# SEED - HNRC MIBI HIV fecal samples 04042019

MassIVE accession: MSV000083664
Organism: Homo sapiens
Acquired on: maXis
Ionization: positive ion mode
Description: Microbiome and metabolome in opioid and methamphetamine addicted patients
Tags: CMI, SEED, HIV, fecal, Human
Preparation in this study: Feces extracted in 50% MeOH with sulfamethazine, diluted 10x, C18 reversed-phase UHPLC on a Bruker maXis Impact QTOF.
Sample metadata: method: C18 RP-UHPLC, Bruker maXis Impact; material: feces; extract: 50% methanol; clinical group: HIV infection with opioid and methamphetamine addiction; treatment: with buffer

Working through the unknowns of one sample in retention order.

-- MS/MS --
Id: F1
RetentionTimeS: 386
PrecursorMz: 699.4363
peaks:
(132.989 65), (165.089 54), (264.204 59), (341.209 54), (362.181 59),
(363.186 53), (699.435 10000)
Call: Ion formula probably C35H64NaO12+. Another ion of the same compound would help confirm this.

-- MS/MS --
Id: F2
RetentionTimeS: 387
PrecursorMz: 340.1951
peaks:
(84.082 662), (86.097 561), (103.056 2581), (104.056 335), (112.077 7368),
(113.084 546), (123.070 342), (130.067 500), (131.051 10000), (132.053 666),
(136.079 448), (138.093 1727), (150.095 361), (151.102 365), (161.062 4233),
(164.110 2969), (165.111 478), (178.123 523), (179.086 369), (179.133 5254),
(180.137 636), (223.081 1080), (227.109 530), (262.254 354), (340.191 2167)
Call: By mass alone: 138.093 C8H12NO+, 130.067 C9H8N+, 112.077 C6H10NO+, 86.097 C5H12N+, 84.082 C5H10N+. No formula scored well. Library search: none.

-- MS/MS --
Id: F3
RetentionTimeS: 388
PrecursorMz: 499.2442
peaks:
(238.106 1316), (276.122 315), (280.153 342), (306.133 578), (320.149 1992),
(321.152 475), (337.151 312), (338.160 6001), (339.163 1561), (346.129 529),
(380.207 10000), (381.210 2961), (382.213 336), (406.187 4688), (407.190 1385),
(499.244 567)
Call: Ion formula probably C31H32FN2O3+. This scan alone may not settle the call.

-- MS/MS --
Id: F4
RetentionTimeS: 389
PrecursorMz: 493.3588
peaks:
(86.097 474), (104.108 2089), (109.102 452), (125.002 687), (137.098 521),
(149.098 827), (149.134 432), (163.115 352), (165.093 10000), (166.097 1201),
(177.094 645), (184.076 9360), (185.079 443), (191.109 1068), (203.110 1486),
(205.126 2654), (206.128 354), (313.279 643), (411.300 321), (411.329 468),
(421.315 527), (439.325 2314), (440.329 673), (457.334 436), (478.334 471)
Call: Precursor loses 3 H2O to 439.325. By mass alone: 104.108 C5H14NO+. Commonly read as 104.108 (choline), though other structures fit. No formula scored well. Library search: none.

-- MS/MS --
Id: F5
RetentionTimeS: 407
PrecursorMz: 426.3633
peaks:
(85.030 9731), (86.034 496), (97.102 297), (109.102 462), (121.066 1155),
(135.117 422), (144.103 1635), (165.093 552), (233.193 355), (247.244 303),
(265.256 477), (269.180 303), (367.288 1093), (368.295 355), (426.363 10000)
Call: By mass alone: 144.103 C7H14NO2+, 121.066 C8H9O+, 85.030 C4H5O2+. No formula scored well. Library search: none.

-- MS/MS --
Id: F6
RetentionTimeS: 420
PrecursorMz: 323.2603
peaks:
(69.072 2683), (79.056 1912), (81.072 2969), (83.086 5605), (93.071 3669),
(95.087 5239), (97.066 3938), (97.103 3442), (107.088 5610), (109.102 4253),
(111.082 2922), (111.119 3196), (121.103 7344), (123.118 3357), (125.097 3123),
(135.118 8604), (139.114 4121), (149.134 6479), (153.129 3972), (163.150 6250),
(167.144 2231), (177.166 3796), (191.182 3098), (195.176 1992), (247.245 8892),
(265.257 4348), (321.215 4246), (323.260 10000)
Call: Ion formula probably C20H35O3+. This scan alone may not settle the call.

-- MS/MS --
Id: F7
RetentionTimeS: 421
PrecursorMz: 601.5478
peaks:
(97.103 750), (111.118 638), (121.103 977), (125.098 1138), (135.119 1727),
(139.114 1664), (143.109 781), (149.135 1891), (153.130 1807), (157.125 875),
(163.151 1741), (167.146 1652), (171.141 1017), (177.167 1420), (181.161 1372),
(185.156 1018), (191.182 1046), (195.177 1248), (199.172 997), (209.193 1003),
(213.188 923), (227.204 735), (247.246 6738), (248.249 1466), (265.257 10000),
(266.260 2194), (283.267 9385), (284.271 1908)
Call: By mass alone: 111.118 C8H15+, 97.103 C7H13+. No formula scored well. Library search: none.

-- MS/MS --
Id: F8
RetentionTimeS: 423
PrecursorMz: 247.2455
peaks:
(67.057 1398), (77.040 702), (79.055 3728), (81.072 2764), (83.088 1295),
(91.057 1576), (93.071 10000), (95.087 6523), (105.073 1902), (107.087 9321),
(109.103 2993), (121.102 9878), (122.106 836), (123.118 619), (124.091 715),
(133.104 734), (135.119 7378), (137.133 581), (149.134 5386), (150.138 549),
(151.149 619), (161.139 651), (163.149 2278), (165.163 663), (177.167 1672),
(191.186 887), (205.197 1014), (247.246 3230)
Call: By mass alone: 109.103 C8H13+. No formula scored well. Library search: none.

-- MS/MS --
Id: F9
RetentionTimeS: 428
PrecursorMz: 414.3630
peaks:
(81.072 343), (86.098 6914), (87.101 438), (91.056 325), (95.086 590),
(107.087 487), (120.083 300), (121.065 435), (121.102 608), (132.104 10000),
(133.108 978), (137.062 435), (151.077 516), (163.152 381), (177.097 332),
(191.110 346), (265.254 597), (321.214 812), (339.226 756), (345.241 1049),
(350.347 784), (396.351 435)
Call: By mass alone: 132.104 C6H14NO2+, 121.102 C9H13+, 95.086 C7H11+. No formula scored well. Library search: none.

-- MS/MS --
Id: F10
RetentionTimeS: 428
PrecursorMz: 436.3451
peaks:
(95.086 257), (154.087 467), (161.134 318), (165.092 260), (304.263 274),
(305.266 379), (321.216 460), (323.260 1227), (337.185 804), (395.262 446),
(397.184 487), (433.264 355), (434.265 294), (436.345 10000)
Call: By mass alone: 161.134 C12H17+, 95.086 C7H11+. No formula scored well. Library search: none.

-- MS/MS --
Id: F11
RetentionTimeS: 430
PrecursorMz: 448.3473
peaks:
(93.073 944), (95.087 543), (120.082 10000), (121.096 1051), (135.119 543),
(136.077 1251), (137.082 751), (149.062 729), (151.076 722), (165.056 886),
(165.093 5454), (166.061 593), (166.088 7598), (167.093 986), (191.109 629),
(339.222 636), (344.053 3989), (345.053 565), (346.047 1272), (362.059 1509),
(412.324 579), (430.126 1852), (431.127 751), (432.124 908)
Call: By mass alone: 136.077 C8H10NO+, 120.082 C8H10N+. Commonly read as 120.082 (phenylalanine immonium), though other structures fit. No formula scored well. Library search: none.

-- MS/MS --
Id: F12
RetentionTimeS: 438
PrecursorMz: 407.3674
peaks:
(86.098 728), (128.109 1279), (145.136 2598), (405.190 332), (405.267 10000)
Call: Ion formula probably C25H47N2O2+. This scan alone may not settle the call. Much of the strong signal is not assigned to this ion.

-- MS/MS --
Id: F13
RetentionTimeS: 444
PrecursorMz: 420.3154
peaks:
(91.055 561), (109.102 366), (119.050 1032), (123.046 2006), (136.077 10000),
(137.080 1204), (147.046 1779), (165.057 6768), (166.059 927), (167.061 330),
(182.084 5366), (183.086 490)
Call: [M+H]+ of C25H41NO4; probably Tyr-C16:0, CCCCCCCCCCCCCCCC(=O)NC(Cc1ccc(O)cc1)C(=O)O or a near isomer. Class: Carboxylic acids and derivatives. (p = 0.81).
Annotated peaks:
  136.077 C8H10NO+
  123.046 C7H7O2+
  119.050 C8H7O+
  91.055 C7H7+
Chance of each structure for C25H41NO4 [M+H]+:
  Tyr-C16:0, CCCCCCCCCCCCCCCC(=O)NC(Cc1ccc(O)cc1)C(=O)O 0.81
  something else 0.19

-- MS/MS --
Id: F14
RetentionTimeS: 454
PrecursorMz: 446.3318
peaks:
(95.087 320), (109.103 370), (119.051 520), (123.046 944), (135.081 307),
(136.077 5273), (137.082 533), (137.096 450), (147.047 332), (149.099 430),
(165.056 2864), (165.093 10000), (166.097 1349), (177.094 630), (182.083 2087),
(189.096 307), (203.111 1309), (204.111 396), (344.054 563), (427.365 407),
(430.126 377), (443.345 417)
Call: By mass alone: 136.077 C8H10NO+, 123.046 C7H7O2+. Commonly read as 136.077 (tyrosine immonium), though other structures fit. No formula scored well. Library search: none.

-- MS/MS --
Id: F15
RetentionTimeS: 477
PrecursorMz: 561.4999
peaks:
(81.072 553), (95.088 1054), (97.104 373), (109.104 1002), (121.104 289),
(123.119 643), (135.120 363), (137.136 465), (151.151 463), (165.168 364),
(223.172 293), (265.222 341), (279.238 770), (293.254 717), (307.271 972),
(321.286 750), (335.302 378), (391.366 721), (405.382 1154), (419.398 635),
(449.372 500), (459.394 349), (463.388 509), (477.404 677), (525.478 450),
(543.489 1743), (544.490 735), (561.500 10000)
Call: Precursor loses H2O to 543.489, 2 H2O to 525.478. No formula scored well. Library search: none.
